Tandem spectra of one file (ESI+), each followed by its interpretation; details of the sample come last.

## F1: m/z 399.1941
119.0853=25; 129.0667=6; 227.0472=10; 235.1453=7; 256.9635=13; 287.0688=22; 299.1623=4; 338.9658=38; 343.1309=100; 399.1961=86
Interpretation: Losses from the precursor: C4H8 to 343.1309. Low-mass fragments fit 119.0853 C9H11+. No confident formula. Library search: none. Elutes at 0.9 min.

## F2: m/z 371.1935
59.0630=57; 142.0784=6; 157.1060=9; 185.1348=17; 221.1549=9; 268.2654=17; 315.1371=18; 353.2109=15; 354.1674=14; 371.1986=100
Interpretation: Losses from the precursor: NH3 to 354.1674. No confident formula. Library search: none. Elutes at 1.0 min.

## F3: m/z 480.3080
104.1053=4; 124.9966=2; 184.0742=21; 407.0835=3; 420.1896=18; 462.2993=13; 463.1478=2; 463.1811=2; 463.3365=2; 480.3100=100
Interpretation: Likely the lipid LPC 15:1 (C23H46NO7P, [M+H]+). Estimated probability 0.80. Elutes at 1.0 min.
Peak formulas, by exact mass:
  184.0742 C5H15NO4P+
  462.2993 C23H45NO6P+
  480.3100 C23H47NO7P+ (precursor)

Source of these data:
Organism or sample type: Rattus norvegicus
Study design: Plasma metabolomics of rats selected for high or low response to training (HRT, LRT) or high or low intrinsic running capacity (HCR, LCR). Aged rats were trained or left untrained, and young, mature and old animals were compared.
Sample: method: RP LC-QTOF; material: plasma; strain: high capacity runner (HCR); time: 14 week of age; treatment: untrained control; sex: Male
Title: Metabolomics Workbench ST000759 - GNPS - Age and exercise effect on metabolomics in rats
